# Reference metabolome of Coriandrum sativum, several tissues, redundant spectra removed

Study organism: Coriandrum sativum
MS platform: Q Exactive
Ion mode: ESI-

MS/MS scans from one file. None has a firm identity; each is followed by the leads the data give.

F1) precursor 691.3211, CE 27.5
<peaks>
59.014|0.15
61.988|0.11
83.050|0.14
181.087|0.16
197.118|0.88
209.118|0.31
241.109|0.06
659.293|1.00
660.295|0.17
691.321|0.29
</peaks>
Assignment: Fragments with one fitting formula: 83.050 C5H7O-, 59.014 C2H3O2-.

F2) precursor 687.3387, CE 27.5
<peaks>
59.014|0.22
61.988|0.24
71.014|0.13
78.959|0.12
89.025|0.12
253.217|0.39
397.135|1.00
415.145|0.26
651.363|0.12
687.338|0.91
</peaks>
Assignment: Mass differences fit HCl to 651.363. Fragments with one fitting formula: 89.025 C3H5O3-, 71.014 C3H3O2-, 59.014 C2H3O2-.

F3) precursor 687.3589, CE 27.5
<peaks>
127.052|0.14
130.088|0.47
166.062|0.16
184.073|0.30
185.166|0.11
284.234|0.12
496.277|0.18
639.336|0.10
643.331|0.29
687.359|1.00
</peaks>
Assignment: Fragments with one fitting formula: 130.088 C6H12NO2-, 127.052 C5H7N2O2-.

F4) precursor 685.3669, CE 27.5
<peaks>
59.014|0.27 [C2H3O2-]
71.014|0.25 [C3H3O2-]
89.024|0.19 [C3H5O3-]
101.024|0.20 [C4H5O3-]
113.025|0.11 [C5H5O3-]
227.202|0.65 [C14H27O2-]
235.082|0.10 [C9H15O7-]
397.135|1.00 [C15H25O12-]
398.138|0.09
415.146|0.27 [C15H27O13-]
</peaks>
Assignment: Best ion formula, uncertain: C31H57O16-.

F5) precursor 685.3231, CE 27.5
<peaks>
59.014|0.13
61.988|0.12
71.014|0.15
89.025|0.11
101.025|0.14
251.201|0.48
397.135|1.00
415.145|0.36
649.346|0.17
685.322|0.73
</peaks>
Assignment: Fragments with one fitting formula: 101.025 C4H5O3-, 89.025 C3H5O3-, 71.014 C3H3O2-, 59.014 C2H3O2-.

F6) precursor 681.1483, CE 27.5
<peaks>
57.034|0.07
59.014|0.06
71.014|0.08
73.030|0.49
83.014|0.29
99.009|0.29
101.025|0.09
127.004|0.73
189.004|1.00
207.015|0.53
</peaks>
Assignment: Fragments with one fitting formula: 127.004 C5H3O4-, 101.025 C4H5O3-, 99.009 C4H3O3-, 83.014 C4H3O2-, 73.030 C3H5O2-, 71.014 C3H3O2-, 59.014 C2H3O2-, 57.034 C3H5O-. Formula candidates: C21H33N2O23- (96% of fragment height).

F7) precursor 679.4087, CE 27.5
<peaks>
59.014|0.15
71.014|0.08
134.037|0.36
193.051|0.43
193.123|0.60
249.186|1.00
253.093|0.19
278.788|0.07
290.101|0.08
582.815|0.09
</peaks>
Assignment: Fragments with one fitting formula: 71.014 C3H3O2-, 59.014 C2H3O2-. Formula candidates: C36H60N2O8P- (81% of fragment height).

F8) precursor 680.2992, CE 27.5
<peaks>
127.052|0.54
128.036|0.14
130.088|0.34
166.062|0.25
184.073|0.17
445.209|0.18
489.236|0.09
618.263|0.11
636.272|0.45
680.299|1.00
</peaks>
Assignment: Fragments with one fitting formula: 130.088 C6H12NO2-, 128.036 C5H6NO3-, 127.052 C5H7N2O2-. Formula candidates: C27H46N5O15- (97% of fragment height).

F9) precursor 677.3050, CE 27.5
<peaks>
59.014|0.07 [C2H3O2-]
99.009|0.33 [C4H3O3-]
153.092|0.10 [C9H13O2-]
181.124|0.11 [C11H17O2-]
199.134|0.08 [C11H19O3-]
207.103|0.18 [C12H15O3-]
215.092|0.08 [C10H15O5-]
225.113|0.28 [C12H17O4-]
243.124|0.21 [C12H19O5-]
677.305|1.00 [precursor]
</peaks>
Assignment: Tentatively the lipid MGDG 22:4;O6 (C31H50O16, [M-H]-). Confidence 0.71.

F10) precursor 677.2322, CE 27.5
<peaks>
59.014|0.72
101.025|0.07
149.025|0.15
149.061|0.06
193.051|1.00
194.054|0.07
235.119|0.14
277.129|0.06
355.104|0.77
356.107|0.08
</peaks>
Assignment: Fragments with one fitting formula: 101.025 C4H5O3-, 59.014 C2H3O2-.

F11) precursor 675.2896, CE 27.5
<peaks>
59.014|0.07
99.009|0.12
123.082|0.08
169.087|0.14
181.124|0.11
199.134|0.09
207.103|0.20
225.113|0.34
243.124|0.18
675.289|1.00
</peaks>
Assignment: Fragments with one fitting formula: 123.082 C8H11O-, 99.009 C4H3O3-, 59.014 C2H3O2-.

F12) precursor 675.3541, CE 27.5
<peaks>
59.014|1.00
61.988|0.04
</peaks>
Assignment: Fragments with one fitting formula: 59.014 C2H3O2-. Formula candidates: C28H55N2O16- (73% of fragment height).

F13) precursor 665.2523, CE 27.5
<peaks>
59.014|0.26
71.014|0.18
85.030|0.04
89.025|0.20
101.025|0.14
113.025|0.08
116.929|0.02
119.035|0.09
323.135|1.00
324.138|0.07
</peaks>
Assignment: Fragments with one fitting formula: 119.035 C4H7O4-, 113.025 C5H5O3-, 101.025 C4H5O3-, 89.025 C3H5O3-, 71.014 C3H3O2-, 59.014 C2H3O2-. Formula candidates: C25H45O20- (97% of fragment height).

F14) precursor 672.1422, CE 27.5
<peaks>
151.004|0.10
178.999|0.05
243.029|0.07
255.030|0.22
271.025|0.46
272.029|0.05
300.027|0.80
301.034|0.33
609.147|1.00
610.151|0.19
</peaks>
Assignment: Not annotated.

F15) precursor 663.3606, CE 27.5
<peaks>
59.014|0.46 [C2H3O2-]
71.014|0.43 [C3H3O2-]
89.024|0.46 [C3H5O3-]
101.025|0.21 [C4H5O3-]
113.025|0.20 [C5H5O3-]
179.056|0.22 [C6H11O6-]
279.233|1.00 [C18H31O2-]
323.098|0.28 [C12H19O10-]
341.109|0.56 [C12H21O11-]
603.339|0.22 [C30H51O12- (C2H4O2 lost)]
</peaks>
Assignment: Tentatively CCCCCC=CCC=CCCCCCCCC(=O)OCC1OC(OC2OC(CO)C(O)C(O)C2O)C(O)C(O)C1O or a related isomer (C30H52O12, [M+CH3COO]-). Confidence 0.51.
Candidates for C30H52O12 [M+CH3COO]-, with the chance of each: CCCCCC=CCC=CCCCCCCCC(=O)OCC1OC(OC2(CO)OC(CO)C(O)C2O)C(O)C(O)C1O: 0.20 | CCCCCC=CCC=CCCCCCCCC(=O)OCC1OC(OC2OC(CO)C(O)C(O)C2O)C(O)C(O)C1O: 0.08 | CCCCCC=CCC=CCCCCCCCC(=O)OCC1OC(CO)(OC2OC(CO)C(O)C(O)C2O)C(O)C1O: 0.05 | CCCCCC=CCC=CCCCCCCCC(=O)OCC1(OC2OC(CO)C(O)C(O)C2O)OC(CO)C(O)C1O: 0.04 | something else: 0.63

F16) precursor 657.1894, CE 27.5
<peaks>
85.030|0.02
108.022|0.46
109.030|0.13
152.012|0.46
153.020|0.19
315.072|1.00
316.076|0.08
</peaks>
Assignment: Fragments with one fitting formula: 109.030 C6H5O2-. Formula candidates: C36H34O10P- (97% of fragment height); C25H37O20- (97% of fragment height).

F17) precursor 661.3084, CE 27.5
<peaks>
59.014|0.13 [C2H3O2-]
99.009|0.16 [C4H3O3-]
123.082|0.09 [C8H11O-]
155.108|0.24 [C9H15O2-]
181.123|0.17 [C11H17O2-]
199.134|0.09 [C11H19O3-]
207.102|0.25 [C12H15O3-]
225.113|0.39 [C12H17O4-]
243.124|0.24 [C12H19O5-]
661.308|1.00 [precursor]
</peaks>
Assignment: Best ion formula, uncertain: C31H49O15-. Confidence 0.77.

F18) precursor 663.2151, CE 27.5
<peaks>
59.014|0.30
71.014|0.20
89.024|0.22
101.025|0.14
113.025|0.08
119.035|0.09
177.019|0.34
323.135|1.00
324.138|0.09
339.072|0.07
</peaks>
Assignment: Formula candidates: C28H39O18- (95% of fragment height). Assuming C28H39O18-: assigned ions: 339.072 C15H15O9-, 323.135 C13H23O9-, 177.019 C9H5O4-, 119.035 C4H7O4-, 113.025 C5H5O3-, 101.025 C4H5O3-, 89.024 C3H5O3-, 71.014 C3H3O2-, 59.014 C2H3O2-.

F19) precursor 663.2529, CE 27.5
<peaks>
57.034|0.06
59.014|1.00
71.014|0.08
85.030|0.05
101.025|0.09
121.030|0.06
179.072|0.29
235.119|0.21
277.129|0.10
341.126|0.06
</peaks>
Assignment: Fragments with one fitting formula: 101.025 C4H5O3-, 85.030 C4H5O2-, 71.014 C3H3O2-, 59.014 C2H3O2-, 57.034 C3H5O-.

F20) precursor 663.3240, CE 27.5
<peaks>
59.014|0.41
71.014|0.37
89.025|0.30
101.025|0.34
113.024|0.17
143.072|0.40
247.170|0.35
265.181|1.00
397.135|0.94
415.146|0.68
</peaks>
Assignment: Formula candidates: C31H51O15- (94% of fragment height). Assuming C31H51O15-: fragments: 415.146 C15H27O13-, 397.135 C15H25O12-, 265.181 C16H25O3-, 247.170 C16H23O2-, 143.072 C7H11O3-, 113.024 C5H5O3-, 101.025 C4H5O3-, 89.025 C3H5O3-, 71.014 C3H3O2-, 59.014 C2H3O2-.

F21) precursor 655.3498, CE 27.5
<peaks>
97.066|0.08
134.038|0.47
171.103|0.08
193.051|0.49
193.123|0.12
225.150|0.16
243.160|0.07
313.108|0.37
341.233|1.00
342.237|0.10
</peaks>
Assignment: Fragments with one fitting formula: 171.103 C9H15O3-, 97.066 C6H9O-.

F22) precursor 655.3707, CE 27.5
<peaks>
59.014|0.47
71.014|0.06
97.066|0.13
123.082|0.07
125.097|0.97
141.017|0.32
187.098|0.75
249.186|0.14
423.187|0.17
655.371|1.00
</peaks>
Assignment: Fragments with one fitting formula: 125.097 C8H13O-, 123.082 C8H11O-, 97.066 C6H9O-, 71.014 C3H3O2-, 59.014 C2H3O2-.

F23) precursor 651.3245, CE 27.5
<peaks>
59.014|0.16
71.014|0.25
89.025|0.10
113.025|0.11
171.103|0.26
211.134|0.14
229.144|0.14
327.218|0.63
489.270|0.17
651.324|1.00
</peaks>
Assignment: Fragments with one fitting formula: 171.103 C9H15O3-, 113.025 C5H5O3-, 89.025 C3H5O3-, 71.014 C3H3O2-, 59.014 C2H3O2-. Formula candidates: C30H51O15- (100% of fragment height).

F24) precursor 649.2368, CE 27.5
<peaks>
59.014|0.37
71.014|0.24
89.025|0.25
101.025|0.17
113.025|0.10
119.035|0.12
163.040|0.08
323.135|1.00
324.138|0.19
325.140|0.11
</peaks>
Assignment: Fragments with one fitting formula: 119.035 C4H7O4-, 113.025 C5H5O3-, 101.025 C4H5O3-, 89.025 C3H5O3-, 71.014 C3H3O2-, 59.014 C2H3O2-.

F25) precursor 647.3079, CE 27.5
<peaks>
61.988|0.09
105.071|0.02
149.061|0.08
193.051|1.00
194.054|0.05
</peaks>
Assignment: Formula candidates: C35H43N4O8- (100% of fragment height).

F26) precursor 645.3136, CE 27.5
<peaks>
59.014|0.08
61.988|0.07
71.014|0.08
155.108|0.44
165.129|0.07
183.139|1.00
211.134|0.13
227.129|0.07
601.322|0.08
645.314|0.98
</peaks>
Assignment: Formula candidates: C31H49O14- (91% of fragment height); C32H45N4O10- (91% of fragment height). Assuming C31H49O14-: peaks explained: 601.322 C30H49O12-, 227.129 C12H19O4-, 211.134 C12H19O3-, 183.139 C11H19O2-, 165.129 C11H17O-, 155.108 C9H15O2-, 71.014 C3H3O2-, 59.014 C2H3O2-.

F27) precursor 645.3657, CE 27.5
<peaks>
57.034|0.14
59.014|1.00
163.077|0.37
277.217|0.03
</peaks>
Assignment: Fragments with one fitting formula: 59.014 C2H3O2-, 57.034 C3H5O-.

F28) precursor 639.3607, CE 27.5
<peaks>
59.014|0.55 [C2H3O2-]
71.014|0.47 [C3H3O2-]
89.025|0.55 [C3H5O3-]
101.025|0.24 [C4H5O3-]
113.025|0.22 [C5H5O3-]
171.103|0.41 [C9H15O3-]
255.233|1.00 [C16H31O2-]
323.098|0.35 [C12H19O10-]
341.109|0.55 [C12H21O11-]
579.339|0.36 [C28H51O12- (C2H4O2 lost)]
</peaks>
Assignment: Ion C30H55O14-, likely [M+CH3COO]- of C28H52O12; structure open. Confidence 0.79.
Candidates for C28H52O12 [M+CH3COO]-, with the chance of each: alpha,alpha'-Trehalose 6-palmitate, CCCCCCCCCCCCCCCC(=O)OCC1OC(OC2OC(CO)C(O)C(O)C2O)C(O)C(O)C1O: 0.06 | CCCCCCCCCCCCCCCC(=O)OC1C(CO)OC(OC2(CO)OC(CO)C(O)C2O)C(O)C1O: 0.05 | something else: 0.89

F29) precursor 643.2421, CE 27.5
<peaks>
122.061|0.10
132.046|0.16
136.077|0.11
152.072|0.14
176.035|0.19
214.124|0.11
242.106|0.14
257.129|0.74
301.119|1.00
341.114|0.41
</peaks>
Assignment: Fragments with one fitting formula: 152.072 C8H10NO2-, 136.077 C8H10NO-, 122.061 C7H8NO-.

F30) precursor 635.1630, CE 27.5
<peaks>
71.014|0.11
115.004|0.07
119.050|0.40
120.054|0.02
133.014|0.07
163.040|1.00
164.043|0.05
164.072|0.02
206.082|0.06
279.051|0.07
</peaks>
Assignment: Fragments with one fitting formula: 115.004 C4H3O4-, 71.014 C3H3O2-.

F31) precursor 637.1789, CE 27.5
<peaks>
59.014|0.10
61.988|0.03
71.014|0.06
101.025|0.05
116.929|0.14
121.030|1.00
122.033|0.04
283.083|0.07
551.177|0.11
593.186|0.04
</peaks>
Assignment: Fragments with one fitting formula: 71.014 C3H3O2-, 59.014 C2H3O2-.

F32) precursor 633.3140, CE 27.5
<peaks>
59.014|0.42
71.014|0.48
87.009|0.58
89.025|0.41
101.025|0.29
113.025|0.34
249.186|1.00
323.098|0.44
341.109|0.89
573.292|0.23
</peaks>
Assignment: Fragments with one fitting formula: 113.025 C5H5O3-, 101.025 C4H5O3-, 89.025 C3H5O3-, 87.009 C3H3O3-, 71.014 C3H3O2-, 59.014 C2H3O2-. Formula candidates: C30H49O14- (97% of fragment height); C29H50N2O11P- (95% of fragment height).

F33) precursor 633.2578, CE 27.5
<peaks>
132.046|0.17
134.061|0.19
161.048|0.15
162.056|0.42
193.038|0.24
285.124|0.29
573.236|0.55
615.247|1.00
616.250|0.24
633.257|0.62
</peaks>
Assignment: No confident match or formula.

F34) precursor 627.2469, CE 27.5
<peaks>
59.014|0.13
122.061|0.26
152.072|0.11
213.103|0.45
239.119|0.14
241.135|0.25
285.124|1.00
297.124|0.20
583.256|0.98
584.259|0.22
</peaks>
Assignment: Fragments with one fitting formula: 152.072 C8H10NO2-, 122.061 C7H8NO-, 59.014 C2H3O2-.
